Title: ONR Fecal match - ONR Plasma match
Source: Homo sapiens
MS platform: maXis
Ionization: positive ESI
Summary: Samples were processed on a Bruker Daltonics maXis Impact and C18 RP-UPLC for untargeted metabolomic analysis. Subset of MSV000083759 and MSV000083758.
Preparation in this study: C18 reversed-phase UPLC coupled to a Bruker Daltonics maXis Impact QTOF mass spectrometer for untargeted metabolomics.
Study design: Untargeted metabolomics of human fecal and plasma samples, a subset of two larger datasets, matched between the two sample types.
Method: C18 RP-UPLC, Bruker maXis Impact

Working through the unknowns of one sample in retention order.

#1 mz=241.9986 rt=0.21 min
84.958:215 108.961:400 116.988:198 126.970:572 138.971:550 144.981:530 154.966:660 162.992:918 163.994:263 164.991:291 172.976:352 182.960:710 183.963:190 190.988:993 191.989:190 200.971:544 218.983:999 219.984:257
Likely inorganic or metal-containing ion.

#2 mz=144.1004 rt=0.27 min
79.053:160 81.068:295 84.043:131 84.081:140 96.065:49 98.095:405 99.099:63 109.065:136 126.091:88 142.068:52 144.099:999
Tentative composition C7H14NO2+.
Assigned peaks: 79.053 = C6H7+; 81.068 = C6H9+; 84.043 = C4H6NO+; 84.081 = C5H10N+; 98.095 = C6H12N+; 126.091 = C7H12NO+; 144.099 = precursor

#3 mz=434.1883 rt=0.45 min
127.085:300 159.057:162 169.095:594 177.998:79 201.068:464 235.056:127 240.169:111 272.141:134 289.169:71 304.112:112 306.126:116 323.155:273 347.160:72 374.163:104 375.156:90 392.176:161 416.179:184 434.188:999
Ion C17H32N5O4S2+, likely [M+H]+ of C17H31N5O4S2; structure open. This scan alone may not settle the call.
Assigned peaks: 127.085 = C6H11N2O+; 159.057 = C6H11N2OS+; 169.095 = C8H13N2O2+; 240.169 = C12H22N3O2+; 272.141 = C12H22N3O2S+; 304.112 = C12H22N3O2S2+; 323.155 = C12H27N4O2S2+; 374.163 = C15H28N5O2S2+; 392.176 = C15H30N5O3S2+; 434.188 = precursor

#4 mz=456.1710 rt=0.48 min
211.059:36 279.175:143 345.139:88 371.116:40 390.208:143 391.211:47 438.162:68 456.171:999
Ion C17H31N5NaO4S2+, likely [M+Na]+ of C17H31N5O4S2; structure open. This ion alone may not settle the call.
Assigned peaks: 279.175 = C12H24N4NaO2+; 345.139 = C14H25N4O2S2+; 390.208 = C17H29N5NaO4+; 456.171 = precursor

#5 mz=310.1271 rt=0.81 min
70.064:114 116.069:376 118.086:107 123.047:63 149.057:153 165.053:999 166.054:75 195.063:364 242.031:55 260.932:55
Tentative composition C15H20NO6+.
Assigned peaks: 70.064 = C4H8N+; 116.069 = C5H10NO2+; 118.086 = C5H12NO2+; 149.057 = C9H9O2+; 165.053 = C9H9O3+; 195.063 = C10H11O4+

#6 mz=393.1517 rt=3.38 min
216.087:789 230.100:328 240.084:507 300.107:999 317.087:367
Tentatively COC(=O)NC(C(=O)OC)C(O)Cc1c(C)nc2n(C)c3nc[nH]c3c(=O)n12 (C16H20N6O6, [M+H]+). This scan alone may not settle the call.
Structure candidates for C16H20N6O6 [M+H]+, most likely first: COC(=O)NC(C(=O)OC)C(O)Cc1c(C)nc2n(C)c3nc[nH]c3c(=O)n12 (60%); other (40%)
Assigned peaks: 216.087 = C10H10N5O+; 230.100 = C10H16NO5+; 240.084 = C11H14NO5+; 300.107 = C14H14N5O3+

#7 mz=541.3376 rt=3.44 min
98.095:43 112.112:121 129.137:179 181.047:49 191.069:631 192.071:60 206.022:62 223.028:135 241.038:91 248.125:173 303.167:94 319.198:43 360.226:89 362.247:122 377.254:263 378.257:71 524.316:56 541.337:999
Ion C30H45N4O5+, likely [M+H]+ of C30H44N4O5; structure open.
Assigned peaks: 98.095 = C6H12N+; 112.112 = C7H14N+; 129.137 = C7H17N2+; 181.047 = C9H9O4+; 191.069 = C11H11O3+; 248.125 = C14H18NO3+; 303.167 = C17H23N2O3+; 319.198 = C18H27N2O3+; 360.226 = C20H30N3O3+; 362.247 = C25H32NO+; 541.337 = precursor

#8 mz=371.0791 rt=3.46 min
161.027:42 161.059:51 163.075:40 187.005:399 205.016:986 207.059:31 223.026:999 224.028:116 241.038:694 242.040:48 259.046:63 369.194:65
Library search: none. Candidate ion formulas, none certain: C17H15N4O4S+ 0.08.

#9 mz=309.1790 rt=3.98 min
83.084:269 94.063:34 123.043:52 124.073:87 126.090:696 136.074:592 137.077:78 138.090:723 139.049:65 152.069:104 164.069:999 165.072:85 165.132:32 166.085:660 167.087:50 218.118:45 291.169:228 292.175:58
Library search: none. Candidate ion formulas, none certain: C16H25N2O4+ 0.70. Top candidate: [M+H]+ of C16H24N2O4. If C16H25N2O4+: fragment formulas: 291.169 C16H23N2O3+, 166.085 C9H12NO2+, 164.069 C9H10NO2+, 152.069 C8H10NO2+, 139.049 C6H7N2O2+, 138.090 C8H12NO+, 136.074 C8H10NO+, 126.090 C7H12NO+, 123.043 C7H7O2+, 83.084 C6H11+.

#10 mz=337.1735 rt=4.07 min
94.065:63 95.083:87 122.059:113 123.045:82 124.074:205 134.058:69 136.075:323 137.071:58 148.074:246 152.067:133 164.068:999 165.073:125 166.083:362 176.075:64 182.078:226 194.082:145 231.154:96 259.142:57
Tentative composition C17H25N2O5+.
Assigned peaks: 94.065 = C6H8N+; 122.059 = C7H8NO+; 124.074 = C7H10NO+; 134.058 = C8H8NO+; 136.075 = C8H10NO+; 137.071 = C7H9N2O+; 148.074 = C9H10NO+; 164.068 = C9H10NO2+; 182.078 = C9H12NO3+; 259.142 = C15H19N2O2+

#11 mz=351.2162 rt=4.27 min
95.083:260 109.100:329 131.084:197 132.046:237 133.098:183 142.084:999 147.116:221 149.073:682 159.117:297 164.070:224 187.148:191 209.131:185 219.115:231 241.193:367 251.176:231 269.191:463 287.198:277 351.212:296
Ion C20H31O5+, likely [M+H]+ of C20H30O5; structure open.
Assigned peaks: 95.083 = C7H11+; 109.100 = C8H13+; 131.084 = C10H11+; 147.116 = C11H15+; 159.117 = C12H15+; 187.148 = C14H19+; 219.115 = C17H15+; 241.193 = C18H25+; 251.176 = C19H23+; 287.198 = C19H27O2+; 351.212 = precursor

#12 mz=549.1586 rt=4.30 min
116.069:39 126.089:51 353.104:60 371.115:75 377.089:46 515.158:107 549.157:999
Ion formula C24H30NaO13+; adduct and structure open. This ion alone may not settle the call.

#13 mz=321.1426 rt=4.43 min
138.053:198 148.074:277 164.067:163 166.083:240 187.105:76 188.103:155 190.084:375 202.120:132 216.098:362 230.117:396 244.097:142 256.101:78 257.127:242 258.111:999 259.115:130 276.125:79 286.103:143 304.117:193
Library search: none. Candidate ion formulas, none certain: C16H21N2O5+ 0.69. Top candidate: [M+H]+ of C16H20N2O5. If C16H21N2O5+: assigned ions: 304.117 C16H18NO5+, 286.103 C16H16NO4+, 258.111 C15H16NO3+, 257.127 C15H17N2O2+, 230.117 C14H16NO2+, 216.098 C13H14NO2+, 202.120 C13H16NO+, 190.084 C11H12NO2+, 187.105 C8H15N2O3+, 148.074 C9H10NO+, 138.053 C7H8NO2+. Mass differences fit H2O + NH3 to 286.103.

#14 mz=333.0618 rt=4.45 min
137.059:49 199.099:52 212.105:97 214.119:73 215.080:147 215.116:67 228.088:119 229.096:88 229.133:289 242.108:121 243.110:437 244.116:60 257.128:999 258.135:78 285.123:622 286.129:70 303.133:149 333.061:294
Ion formula C12H14N4NaO4S+; adduct and structure open. This ion alone may not settle the call. Much of the strong signal is not assigned to this ion.

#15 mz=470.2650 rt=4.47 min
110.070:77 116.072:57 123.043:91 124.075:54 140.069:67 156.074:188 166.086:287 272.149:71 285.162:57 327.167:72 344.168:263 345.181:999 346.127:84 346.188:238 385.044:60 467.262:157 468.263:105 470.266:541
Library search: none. Candidate ion formulas, none certain: C26H36N3O5+ 0.11. By mass alone: 124.075 C7H10NO+.

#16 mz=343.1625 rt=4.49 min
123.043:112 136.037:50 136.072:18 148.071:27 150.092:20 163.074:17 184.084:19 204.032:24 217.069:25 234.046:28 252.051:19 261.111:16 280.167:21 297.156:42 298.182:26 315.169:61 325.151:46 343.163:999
Ion C17H24N2NaO4+, likely [M+Na]+ of C17H24N2O4; structure open. This ion alone may not settle the call.
Assigned peaks: 123.043 = C7H7O2+; 136.037 = C7H6NO2+; 136.072 = C6H11NNaO+; 163.074 = C10H11O2+; 261.111 = C15H17O4+; 297.156 = C16H22N2NaO2+; 325.151 = C17H22N2NaO3+; 343.163 = precursor

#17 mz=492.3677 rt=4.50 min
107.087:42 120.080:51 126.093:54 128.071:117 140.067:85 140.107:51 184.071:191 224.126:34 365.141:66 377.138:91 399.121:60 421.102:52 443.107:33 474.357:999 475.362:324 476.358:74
Ion C29H50NO5+, likely [M+H]+ of C29H49NO5; structure open. Class: Steroids and steroid derivatives.
Assigned peaks: 120.080 = C8H10N+; 128.071 = C6H10NO2+; 140.107 = C8H14NO+; 474.357 = C29H48NO4+

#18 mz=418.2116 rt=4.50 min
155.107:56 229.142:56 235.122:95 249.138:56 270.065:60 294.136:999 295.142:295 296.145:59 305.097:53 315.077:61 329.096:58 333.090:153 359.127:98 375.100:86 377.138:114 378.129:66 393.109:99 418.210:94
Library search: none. Candidate ion formulas, none certain: C25H28N3O3+ 0.16.

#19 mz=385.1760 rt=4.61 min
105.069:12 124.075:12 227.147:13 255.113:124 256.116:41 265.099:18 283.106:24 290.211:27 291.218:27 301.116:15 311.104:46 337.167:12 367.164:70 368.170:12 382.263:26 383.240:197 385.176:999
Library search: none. No formula scored well. Mass differences fit H2O to 367.164. By mass alone: 105.069 C8H9+.

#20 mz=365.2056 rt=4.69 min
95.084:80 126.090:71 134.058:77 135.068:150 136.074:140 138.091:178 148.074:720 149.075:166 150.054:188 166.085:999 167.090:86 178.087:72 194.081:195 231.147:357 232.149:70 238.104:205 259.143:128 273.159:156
Tentative composition C19H29N2O5+.
Assigned peaks: 95.084 = C7H11+; 126.090 = C7H12NO+; 134.058 = C8H8NO+; 136.074 = C8H10NO+; 138.091 = C8H12NO+; 148.074 = C9H10NO+; 150.054 = C8H8NO2+; 166.085 = C9H12NO2+; 194.081 = C10H12NO3+; 231.147 = C14H19N2O+; 238.104 = C12H16NO4+; 259.143 = C15H19N2O2+; 273.159 = C16H21N2O2+

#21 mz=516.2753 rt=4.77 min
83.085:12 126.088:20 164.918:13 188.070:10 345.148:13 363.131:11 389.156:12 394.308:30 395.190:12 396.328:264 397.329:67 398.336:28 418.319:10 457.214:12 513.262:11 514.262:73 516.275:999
Tentative composition C27H43NNaO5S+. This ion alone may not settle the call.

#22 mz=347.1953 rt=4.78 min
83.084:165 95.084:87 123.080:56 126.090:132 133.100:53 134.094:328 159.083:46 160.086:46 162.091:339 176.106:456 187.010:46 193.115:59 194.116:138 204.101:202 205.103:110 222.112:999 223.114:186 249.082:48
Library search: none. Candidate ion formulas, none certain: C19H27N2O4+ 0.50. By mass alone: 133.100 C10H13+, 123.080 C8H11O+, 95.084 C7H11+, 83.084 C6H11+.

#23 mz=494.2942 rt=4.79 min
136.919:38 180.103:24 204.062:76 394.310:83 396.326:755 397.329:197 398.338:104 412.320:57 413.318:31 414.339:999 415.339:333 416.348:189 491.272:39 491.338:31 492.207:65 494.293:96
Ion C27H44NO5S+, likely [M+H]+ of C27H43NO5S; structure open.

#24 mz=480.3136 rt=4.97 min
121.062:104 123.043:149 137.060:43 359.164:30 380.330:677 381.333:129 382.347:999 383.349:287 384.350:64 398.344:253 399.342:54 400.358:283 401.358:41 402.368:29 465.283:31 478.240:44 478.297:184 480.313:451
Ion C27H46NO4S+, likely [M+H]+ of C27H45NO4S; structure open. Class: Steroids and steroid derivatives. This scan alone may not settle the call.
Assigned peaks: 123.043 = C7H7O2+; 137.060 = C8H9O2+; 382.347 = C27H44N+; 480.313 = precursor

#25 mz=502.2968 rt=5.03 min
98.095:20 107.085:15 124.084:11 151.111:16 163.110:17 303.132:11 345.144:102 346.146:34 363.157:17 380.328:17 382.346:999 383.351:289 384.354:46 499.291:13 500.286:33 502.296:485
Tentative composition C27H45NNaO4S+. This ion alone may not settle the call.
